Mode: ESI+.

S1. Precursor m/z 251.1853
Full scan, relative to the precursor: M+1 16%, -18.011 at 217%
57.0337 : 19 "C3H5O+"; 59.0495 : 100 "C3H7O+"
64.9465 : 5; 83.0854 : 6 "C6H11+"
105.9520 : 6; 122.0739 : 5
165.2011 : 5; 175.0725 : 5
176.8761 : 14
-> Tentatively Tetrapropylene glycol, CC(O)COC(C)COC(C)COC(C)CO (C12H26O5, [M+H]+). Eluted at 13.2 min. Energy setting: 35.
Chance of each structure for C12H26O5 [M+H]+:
  Tetrapropylene glycol, CC(O)COC(C)COC(C)COC(C)CO 52%
  CC(O)COC(C)COCC(C)OCC(C)O 6%
  1-[2-[2-(2-hydroxypropoxy)propoxy]propoxy]propan-2-ol, CC(O)COCC(C)OCC(C)OCC(C)O 5%
  CC(O)COCC(C)OC(C)COCC(C)O 5%
  3-[3-[3-(3-hydroxypropoxy)propoxy]propoxy]propan-1-ol, OCCCOCCCOCCCOCCCO 5%
  other 27%

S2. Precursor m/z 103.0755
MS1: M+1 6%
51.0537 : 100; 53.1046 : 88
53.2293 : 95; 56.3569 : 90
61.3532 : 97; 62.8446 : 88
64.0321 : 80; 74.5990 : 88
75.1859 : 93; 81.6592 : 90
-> The ion is C5H11O2+. This scan alone may not settle the call. Some main peaks are unassigned, so the spectrum may be mixed. Eluted at 13.2 min. Energy setting: 35.

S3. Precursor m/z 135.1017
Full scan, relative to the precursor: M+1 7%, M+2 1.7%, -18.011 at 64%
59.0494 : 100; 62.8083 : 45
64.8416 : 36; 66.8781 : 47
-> The ion is C6H15O3+. This scan alone may not settle the call. Some main peaks are unassigned, so the spectrum may be mixed. Eluted at 13.2 min. Energy setting: 35.

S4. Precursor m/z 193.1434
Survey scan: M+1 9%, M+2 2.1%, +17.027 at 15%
53.9162 : 4; 59.0495 : 100 "C3H7O+"
69.7637 : 4; 121.0828 : 4
125.4082 : 5
-> The ion is C9H21O4+. Eluted at 13.2 min. Energy setting: 35.
Chance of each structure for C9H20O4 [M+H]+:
  CC(O)CCOCCOCCCO (in silico) 7%
  CC(CO)OCCCOCCCO (in silico) 3%
  other 90%

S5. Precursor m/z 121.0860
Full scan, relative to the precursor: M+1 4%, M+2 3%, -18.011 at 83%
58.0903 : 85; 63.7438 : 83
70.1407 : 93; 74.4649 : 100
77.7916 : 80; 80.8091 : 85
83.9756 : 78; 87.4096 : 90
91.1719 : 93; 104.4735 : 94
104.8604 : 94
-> C5H13O3+; most likely C5H12O3 as [M+H]+. No structure assigned. Some main peaks are unassigned, so the spectrum may be mixed. Eluted at 13.2 min. Energy setting: 35.

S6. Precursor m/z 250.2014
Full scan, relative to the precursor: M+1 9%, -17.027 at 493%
57.0339 : 100 "C3H5O+"; 59.0495 : 36 "C3H7O+"
117.0653 : 7; 149.9749 : 9
149.9816 : 7; 149.9954 : 9
150.0020 : 8; 157.1229 : 10 "C9H17O2+"
160.8512 : 6; 176.8761 : 23
-> C12H28NO4+; most likely C12H24O4 as [M+NH4]+. No structure assigned. This scan alone may not settle the call. Eluted at 13.2 min. Energy setting: 35.
Chance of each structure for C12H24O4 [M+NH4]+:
  C=CCOCC(C)OCC(C)OCC(C)O 31%
  2-[2-(2-prop-2-enoxypropoxy)propoxy]propan-1-ol, C=CCOC(C)COC(C)COC(C)CO 7%
  other 62%

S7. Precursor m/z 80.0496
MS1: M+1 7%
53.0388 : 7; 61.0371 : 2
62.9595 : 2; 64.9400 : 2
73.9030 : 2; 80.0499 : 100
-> The ion is C5H6N+. Eluted at 13.2 min. Energy setting: 35.

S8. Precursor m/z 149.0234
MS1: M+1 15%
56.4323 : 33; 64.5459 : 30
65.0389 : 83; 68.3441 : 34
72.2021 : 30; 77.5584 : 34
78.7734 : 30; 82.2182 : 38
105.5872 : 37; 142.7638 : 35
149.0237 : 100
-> The ion is C8H5O3+. This scan alone may not settle the call. Some main peaks are unassigned, so the spectrum may be mixed. Eluted at 13.2 min. Energy setting: 35.

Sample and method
Organism: Vibrio cholerae
MS platform: Thermo Fusion Orbitrap
Study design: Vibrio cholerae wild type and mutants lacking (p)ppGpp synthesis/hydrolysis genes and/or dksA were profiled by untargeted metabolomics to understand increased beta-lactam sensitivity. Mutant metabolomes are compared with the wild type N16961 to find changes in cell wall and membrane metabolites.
Sample metadata: method: hilic pos; strain: N16961 background; material: bacterial cells; factor: mutanat; sample source: Bacterial origin
Data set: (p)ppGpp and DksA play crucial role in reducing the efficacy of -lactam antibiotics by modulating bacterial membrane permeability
